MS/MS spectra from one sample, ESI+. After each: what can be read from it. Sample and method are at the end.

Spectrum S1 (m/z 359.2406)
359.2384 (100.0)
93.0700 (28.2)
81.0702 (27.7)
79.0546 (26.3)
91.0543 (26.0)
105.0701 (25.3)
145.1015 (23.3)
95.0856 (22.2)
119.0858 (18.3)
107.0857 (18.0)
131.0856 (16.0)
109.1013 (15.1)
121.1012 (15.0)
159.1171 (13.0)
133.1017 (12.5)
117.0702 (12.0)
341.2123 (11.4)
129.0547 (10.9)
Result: Low-mass fragments fit 159.1171 C12H15+, 131.0856 C10H11+, 129.0547 C6H9O3+, 121.1012 C9H13+, 119.0858 C9H11+, 117.0702 C9H9+, 109.1013 C8H13+, 107.0857 C8H11+, 105.0701 C8H9+, 95.0856 C7H11+, 93.0700 C7H9+, 91.0543 C7H7+, 81.0702 C6H9+, 79.0546 C6H7+. Possible markers: 91.0543 (benzyl or tropylium). Formula candidates: C17H36NaO6+ 0.09. RT 9.9 min.

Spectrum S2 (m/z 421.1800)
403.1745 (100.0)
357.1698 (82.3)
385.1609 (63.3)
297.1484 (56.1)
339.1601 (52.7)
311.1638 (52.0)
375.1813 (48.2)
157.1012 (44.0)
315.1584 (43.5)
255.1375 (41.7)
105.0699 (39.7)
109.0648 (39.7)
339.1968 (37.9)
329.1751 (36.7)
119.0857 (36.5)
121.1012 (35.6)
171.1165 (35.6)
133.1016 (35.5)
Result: Low-mass fragments fit 171.1165 C13H15+, 157.1012 C12H13+, 121.1012 C9H13+, 119.0857 C9H11+, 109.0648 C7H9O+, 105.0699 C8H9+. RT 6.5 min.

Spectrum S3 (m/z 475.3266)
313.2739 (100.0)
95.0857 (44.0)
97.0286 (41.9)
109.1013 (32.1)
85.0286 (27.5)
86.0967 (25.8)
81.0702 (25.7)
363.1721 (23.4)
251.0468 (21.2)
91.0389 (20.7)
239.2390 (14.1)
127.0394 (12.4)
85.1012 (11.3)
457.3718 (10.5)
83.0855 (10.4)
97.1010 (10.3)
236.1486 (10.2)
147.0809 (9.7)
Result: Neutral losses: C6H10O5 to 313.2739. Low-mass fragments fit 127.0394 C6H7O3+, 109.1013 C8H13+, 97.1010 C7H13+, 97.0286 C5H5O2+, 95.0857 C7H11+, 91.0389 C3H7O3+, 86.0967 C5H12N+, 85.1012 C6H13+, 85.0286 C4H5O2+, 83.0855 C6H11+, 81.0702 C6H9+. Possible markers: 86.0967 (leucine or isoleucine immonium). RT 10.5 min.

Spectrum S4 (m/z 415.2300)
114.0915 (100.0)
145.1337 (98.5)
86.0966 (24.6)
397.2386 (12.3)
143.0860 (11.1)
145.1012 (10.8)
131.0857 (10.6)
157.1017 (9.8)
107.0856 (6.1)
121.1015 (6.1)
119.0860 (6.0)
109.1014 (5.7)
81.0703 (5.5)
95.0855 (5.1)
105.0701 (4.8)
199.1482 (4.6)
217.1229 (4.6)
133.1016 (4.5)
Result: Low-mass fragments fit 157.1017 C12H13+, 145.1337 C7H17N2O+, 143.0860 C11H11+, 131.0857 C10H11+, 121.1015 C9H13+, 119.0860 C9H11+, 114.0915 C6H12NO+, 109.1014 C8H13+, 107.0856 C8H11+, 95.0855 C7H11+, 86.0966 C5H12N+, 81.0703 C6H9+. Possible markers: 86.0966 (leucine or isoleucine immonium). Formula candidates: C17H31N6O6+ 0.19. RT 9.3 min.

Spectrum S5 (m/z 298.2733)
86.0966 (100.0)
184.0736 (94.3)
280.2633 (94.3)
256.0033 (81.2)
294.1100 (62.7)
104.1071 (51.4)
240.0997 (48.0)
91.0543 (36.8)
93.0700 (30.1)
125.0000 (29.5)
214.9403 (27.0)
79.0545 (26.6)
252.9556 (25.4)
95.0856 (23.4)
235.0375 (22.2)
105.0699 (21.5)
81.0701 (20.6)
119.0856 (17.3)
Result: Neutral losses: H2O to 280.2633. Low-mass fragments fit 104.1071 C5H14NO+, 95.0856 C7H11+, 93.0700 C7H9+, 91.0543 C7H7+, 86.0966 C5H12N+, 81.0701 C6H9+, 79.0545 C6H7+. Possible markers: 104.1071 (choline), 91.0543 (benzyl or tropylium). RT 9.7 min.

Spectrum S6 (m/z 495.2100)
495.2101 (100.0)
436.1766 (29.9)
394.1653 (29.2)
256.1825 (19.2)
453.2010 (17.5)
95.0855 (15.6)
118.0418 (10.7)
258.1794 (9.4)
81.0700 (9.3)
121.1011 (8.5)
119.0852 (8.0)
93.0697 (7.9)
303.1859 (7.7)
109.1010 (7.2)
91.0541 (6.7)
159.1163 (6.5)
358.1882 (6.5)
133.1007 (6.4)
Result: Neutral losses: C2H2O to 453.2010. Low-mass fragments fit 159.1163 C12H15+, 121.1011 C9H13+, 119.0852 C9H11+, 109.1010 C8H13+, 95.0855 C7H11+, 93.0697 C7H9+, 91.0541 C7H7+, 81.0700 C6H9+. Possible markers: 91.0541 (benzyl or tropylium). RT 10.3 min.

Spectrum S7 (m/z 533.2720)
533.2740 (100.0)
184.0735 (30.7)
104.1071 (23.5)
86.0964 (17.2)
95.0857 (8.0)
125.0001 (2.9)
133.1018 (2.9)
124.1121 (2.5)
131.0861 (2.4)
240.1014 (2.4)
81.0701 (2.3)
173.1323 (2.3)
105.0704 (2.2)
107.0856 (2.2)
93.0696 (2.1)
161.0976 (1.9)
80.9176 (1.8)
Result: Low-mass fragments fit 173.1323 C13H17+, 131.0861 C10H11+, 124.1121 C8H14N+, 107.0856 C8H11+, 105.0704 C8H9+, 104.1071 C5H14NO+, 95.0857 C7H11+, 93.0696 C7H9+, 86.0964 C5H12N+, 81.0701 C6H9+. Possible markers: 104.1071 (choline). RT 9.7 min.

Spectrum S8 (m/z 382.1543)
250.1120 (100.0) C11H16N5S+ (loss of C5H8O4)
182.0496 (62.4) C6H8N5S+
382.1539 (43.8) precursor
194.0496 (27.3) C7H8N5S+ (loss of C9H16O4)
347.1849 (5.7)
365.1959 (3.8)
155.1066 (3.6)
329.1743 (3.4)
347.1466 (3.1)
319.1903 (2.9)
364.2629 (2.6)
301.1791 (2.5)
365.1567 (2.4)
287.1635 (2.4)
Result: Likely CSc1nc(NCC=C(C)C)c2ncn(C3OC(CO)C(O)C3O)c2n1 (C16H23N5O4S, [M+H]+). RT 7.2 min.
Ranked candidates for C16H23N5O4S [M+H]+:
  CSc1nc(NCC=C(C)C)c2ncn(C3OC(CO)C(O)C3O)c2n1: 76%
  something else: 24%

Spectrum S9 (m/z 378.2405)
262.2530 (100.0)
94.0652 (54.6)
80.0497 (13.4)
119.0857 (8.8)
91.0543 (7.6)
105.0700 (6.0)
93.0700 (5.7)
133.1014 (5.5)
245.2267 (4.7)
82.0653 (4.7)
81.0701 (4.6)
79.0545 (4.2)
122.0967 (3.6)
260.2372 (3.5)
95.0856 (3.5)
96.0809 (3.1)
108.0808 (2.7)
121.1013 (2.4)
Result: Ion formula C18H37NO5P+; adduct and structure open. Much of the strong signal is not assigned to this ion. RT 9.4 min.

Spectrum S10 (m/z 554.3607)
104.1070 (100.0) C5H14NO+
184.0737 (15.4) C5H15NO4P+
554.3654 (14.9) precursor
86.0965 (10.8) C5H12N+
124.9999 (5.0) C2H6O4P+
Result: Best ion formula, uncertain: C30H53NO6P+. Class: Glycerophospholipids. RT 10.1 min.

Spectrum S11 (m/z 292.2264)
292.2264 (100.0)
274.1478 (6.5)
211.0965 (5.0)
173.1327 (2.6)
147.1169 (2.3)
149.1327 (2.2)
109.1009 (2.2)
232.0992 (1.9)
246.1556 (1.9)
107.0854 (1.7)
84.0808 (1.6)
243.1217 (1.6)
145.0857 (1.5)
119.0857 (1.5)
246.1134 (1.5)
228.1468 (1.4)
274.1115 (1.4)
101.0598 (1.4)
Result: Best ion formula, uncertain: C18H30NO2+. This scan alone may not settle the call. RT 6.3 min.

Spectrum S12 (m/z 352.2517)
334.2409 (100.0) C17H36NO3S+ (loss of H2O)
124.0044 (60.4)
352.2527 (25.9) precursor
252.2685 (13.8) C17H34N+ (loss of H4O4S)
95.0838 (11.5)
109.0994 (10.6)
81.0684 (8.4)
105.9939 (7.7)
123.1148 (4.5)
83.0840 (4.2)
97.0995 (4.1)
81.0738 (2.2)
95.0904 (2.1)
Result: Ion C17H38NO4S+, likely [M+H]+ of C17H37NO4S; structure open. This scan alone may not settle the call. RT 9.7 min.

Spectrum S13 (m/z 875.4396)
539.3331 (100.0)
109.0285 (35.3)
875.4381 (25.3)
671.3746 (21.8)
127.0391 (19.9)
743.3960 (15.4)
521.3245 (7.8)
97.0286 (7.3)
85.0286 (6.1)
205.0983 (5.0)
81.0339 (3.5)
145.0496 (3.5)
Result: Neutral losses: C5H8O4 to 743.3960. Low-mass fragments fit 127.0391 C6H7O3+, 109.0285 C6H5O2+, 97.0286 C5H5O2+, 85.0286 C4H5O2+. RT 7.5 min.

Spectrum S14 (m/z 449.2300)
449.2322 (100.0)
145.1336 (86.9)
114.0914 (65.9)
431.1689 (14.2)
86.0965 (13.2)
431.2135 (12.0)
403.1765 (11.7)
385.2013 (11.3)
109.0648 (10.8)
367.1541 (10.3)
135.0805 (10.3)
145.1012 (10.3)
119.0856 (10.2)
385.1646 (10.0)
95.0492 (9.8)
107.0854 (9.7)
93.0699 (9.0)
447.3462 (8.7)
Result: Low-mass fragments fit 145.1336 C7H17N2O+, 135.0805 C9H11O+, 119.0856 C9H11+, 114.0914 C6H12NO+, 109.0648 C7H9O+, 107.0854 C8H11+, 95.0492 C6H7O+, 93.0699 C7H9+, 86.0965 C5H12N+. Possible markers: 86.0965 (leucine or isoleucine immonium). RT 6.2 min.

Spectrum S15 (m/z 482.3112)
104.1070 (100.0) C5H14NO+
482.3122 (78.0) precursor
132.1020 (25.0) C6H14NO2+
178.1070 (5.0) C7H16NO4+
86.0966 (4.3) C5H12N+
Result: Tentatively CCC=CCC=CCC=CCC=CCCC(=O)OCC(O)COC(OCC[N+](C)(C)C)C(=O)[O-] or a related isomer (C26H43NO7, [M+H]+). RT 8.9 min.

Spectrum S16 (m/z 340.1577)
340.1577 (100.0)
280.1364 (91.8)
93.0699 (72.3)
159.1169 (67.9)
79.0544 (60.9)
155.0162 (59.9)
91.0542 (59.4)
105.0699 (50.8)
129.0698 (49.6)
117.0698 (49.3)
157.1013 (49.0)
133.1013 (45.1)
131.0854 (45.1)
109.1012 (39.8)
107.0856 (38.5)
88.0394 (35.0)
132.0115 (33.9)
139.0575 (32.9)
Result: Neutral losses: C2H4O2 to 280.1364. Formula candidates: C17H26NO4S+ 0.89. If right, neutral C17H25NO4S, [M+H]+. Under C17H26NO4S+: assigned ions: 280.1364 C15H22NO2S+, 159.1169 C12H15+, 157.1013 C12H13+, 155.0162 C7H7O2S+, 139.0575 C8H11S+, 132.0115 C4H6NO2S+, 131.0854 C10H11+, 129.0698 C10H9+, 117.0698 C9H9+, 109.1012 C8H13+, 107.0856 C8H11+, 105.0699 C8H9+, 93.0699 C7H9+, 91.0542 C7H7+, 88.0394 C3H6NO2+, 79.0544 C6H7+. RT 7.3 min.

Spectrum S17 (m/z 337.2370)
337.2389 (100.0) precursor
151.0968 (72.0) C6H15O4+ (loss of C14H18)
89.0599 (67.3)
320.2891 (57.6)
152.1001 (37.6)
85.1015 (36.3) C6H13+
319.2264 (35.8) C20H31O3+ (loss of H2O)
235.1698 (32.8) C15H23O2+ (loss of C5H10O2)
95.0856 (23.5) C7H11+
244.2355 (23.0)
81.0701 (23.0) C6H9+
133.0862 (22.2)
186.1930 (21.3)
90.0630 (21.1)
133.1015 (21.1)
83.0858 (11.2) C6H11+
135.1169 (10.5) C10H15+
119.0862 (9.9) C9H11+
Result: Ion C20H33O4+, likely [M+H]+ of C20H32O4; structure open. RT 10.7 min.
Ranked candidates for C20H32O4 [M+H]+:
  C=C1C(OC(=O)CC(C)C)CCC2(C)CCC(C(C)C(=O)O)CC12: 10%
  something else: 90%

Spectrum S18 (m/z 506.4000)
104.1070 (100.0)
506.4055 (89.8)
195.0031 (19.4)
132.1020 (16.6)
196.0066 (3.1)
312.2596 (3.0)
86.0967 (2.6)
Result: Low-mass fragments fit 132.1020 C6H14NO2+, 104.1070 C5H14NO+. Possible markers: 104.1070 (choline). Formula candidates: C34H52NO2+ 0.32. RT 10.5 min.

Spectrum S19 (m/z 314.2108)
244.2062 (100.0) C17H26N+ (loss of C3H2O2)
120.0810 (46.4) C8H10N+ (loss of C12H18O2)
91.0543 (29.9) C7H7+
286.2169 (27.1) C19H28NO+ (loss of CO)
117.0700 (21.0) C9H9+ (loss of C11H19NO2)
129.0701 (20.5) C10H9+ (loss of C10H19NO2)
171.1167 (20.3) C13H15+ (loss of C7H13NO2)
162.0913 (16.3) C10H12NO+ (loss of C10H16O)
131.0857 (14.7) C10H11+ (loss of C10H17NO2)
95.0855 (14.5) C7H11+
157.1012 (12.2) C12H13+ (loss of C8H15NO2)
143.0856 (12.1) C11H11+ (loss of C9H17NO2)
109.1015 (10.7) C8H13+
272.2014 (9.6) C18H26NO+ (loss of C2H2O)
105.0696 (9.4) C8H9+
314.2130 (6.5) precursor
123.1169 (6.4) C9H15+ (loss of C11H13NO2)
145.1019 (5.3)
Result: Best ion formula, uncertain: C20H28NO2+. RT 9.2 min.

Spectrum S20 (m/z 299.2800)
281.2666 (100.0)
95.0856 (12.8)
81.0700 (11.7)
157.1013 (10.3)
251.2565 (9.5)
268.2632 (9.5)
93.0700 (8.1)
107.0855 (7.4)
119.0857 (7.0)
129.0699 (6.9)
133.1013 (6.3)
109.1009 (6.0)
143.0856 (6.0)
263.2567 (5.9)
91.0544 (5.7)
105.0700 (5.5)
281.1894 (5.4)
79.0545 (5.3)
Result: Low-mass fragments fit 95.0856 C7H11+, 93.0700 C7H9+, 91.0544 C7H7+, 81.0700 C6H9+, 79.0545 C6H7+. RT 9.7 min.

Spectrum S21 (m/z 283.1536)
125.0962 (100.0) C8H13O+ (loss of C7H10O4)
223.1332 (65.8) C13H19O3+ (loss of C2H4O2)
107.0856 (43.2) C8H11+ (loss of C7H12O5)
181.1225 (42.5) C11H17O2+ (loss of C4H6O3)
149.0599 (27.0) C9H9O2+ (loss of C6H14O3)
141.0547 (23.8) C7H9O3+ (loss of C8H14O2)
205.1226 (21.6) C13H17O2+ (loss of C2H6O3)
85.0285 (19.4) C4H5O2+ (loss of C11H18O3)
83.0857 (16.8) C6H11+
139.0755 (13.4) C8H11O2+ (loss of C7H12O3)
145.1013 (11.7)
165.0913 (9.3) C10H13O2+ (loss of C5H10O3)
187.1119 (8.6) C13H15O+ (loss of C2H8O4)
139.1118 (8.4) C9H15O+ (loss of C6H8O4)
83.0495 (4.2) C5H7O+
121.1011 (3.7)
99.0442 (3.6)
163.1118 (2.8)
Result: Ion C15H23O5+, likely [M+H]+ of C15H22O5; structure open. RT 7.9 min.

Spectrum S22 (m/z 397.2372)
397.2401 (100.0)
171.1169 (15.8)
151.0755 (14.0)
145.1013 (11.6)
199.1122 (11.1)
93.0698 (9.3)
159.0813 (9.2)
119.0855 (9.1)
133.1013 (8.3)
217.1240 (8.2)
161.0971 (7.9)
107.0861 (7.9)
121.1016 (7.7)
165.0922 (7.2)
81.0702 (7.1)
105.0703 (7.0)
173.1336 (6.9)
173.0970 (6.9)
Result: Low-mass fragments fit 171.1169 C13H15+, 121.1016 C9H13+, 119.0855 C9H11+, 107.0861 C8H11+, 105.0703 C8H9+, 93.0698 C7H9+, 81.0702 C6H9+. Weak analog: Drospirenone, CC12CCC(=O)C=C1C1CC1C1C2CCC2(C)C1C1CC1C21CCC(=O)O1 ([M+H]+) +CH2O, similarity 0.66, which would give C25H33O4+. RT 7.5 min.

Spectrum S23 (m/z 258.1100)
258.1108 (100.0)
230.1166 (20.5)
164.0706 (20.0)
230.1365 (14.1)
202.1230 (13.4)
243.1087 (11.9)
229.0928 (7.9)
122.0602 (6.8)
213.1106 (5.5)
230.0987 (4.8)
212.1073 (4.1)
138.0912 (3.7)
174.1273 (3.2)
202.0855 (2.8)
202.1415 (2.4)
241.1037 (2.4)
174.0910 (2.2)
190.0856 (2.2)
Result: Low-mass fragments fit 174.1273 C12H16N+, 138.0912 C8H12NO+, 122.0602 C7H8NO+. RT 6.3 min.

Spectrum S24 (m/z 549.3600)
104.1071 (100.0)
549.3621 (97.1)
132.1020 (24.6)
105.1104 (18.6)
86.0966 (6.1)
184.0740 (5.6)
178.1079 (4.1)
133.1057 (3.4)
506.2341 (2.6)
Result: Low-mass fragments fit 132.1020 C6H14NO2+, 104.1071 C5H14NO+, 86.0966 C5H12N+. Possible markers: 104.1071 (choline). RT 9.9 min.

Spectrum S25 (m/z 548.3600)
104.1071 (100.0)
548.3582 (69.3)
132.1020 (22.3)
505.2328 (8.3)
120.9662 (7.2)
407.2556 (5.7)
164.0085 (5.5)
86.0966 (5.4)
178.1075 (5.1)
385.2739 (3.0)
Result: Low-mass fragments fit 132.1020 C6H14NO2+, 104.1071 C5H14NO+, 86.0966 C5H12N+. Possible markers: 104.1071 (choline). RT 9.9 min.

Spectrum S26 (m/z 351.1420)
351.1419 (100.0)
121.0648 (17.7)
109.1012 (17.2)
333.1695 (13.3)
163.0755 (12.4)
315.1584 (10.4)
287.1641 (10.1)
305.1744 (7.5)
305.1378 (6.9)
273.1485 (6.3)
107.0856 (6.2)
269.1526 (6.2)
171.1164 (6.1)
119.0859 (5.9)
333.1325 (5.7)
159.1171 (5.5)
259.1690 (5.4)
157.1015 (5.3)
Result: Neutral losses: H2O to 333.1325, CH2O2 to 305.1378. Low-mass fragments fit 171.1164 C13H15+, 159.1171 C12H15+, 157.1015 C12H13+, 121.0648 C8H9O+, 119.0859 C9H11+, 109.1012 C8H13+, 107.0856 C8H11+. RT 6.7 min.

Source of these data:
Source given for the study: environmental samples
Instrument: Q Exactive
Method: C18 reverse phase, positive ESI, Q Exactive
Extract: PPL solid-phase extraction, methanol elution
Material: seawater dissolved organic matter
Latitude and longitude as deposited: 34.85 N, 121.59 W
Study: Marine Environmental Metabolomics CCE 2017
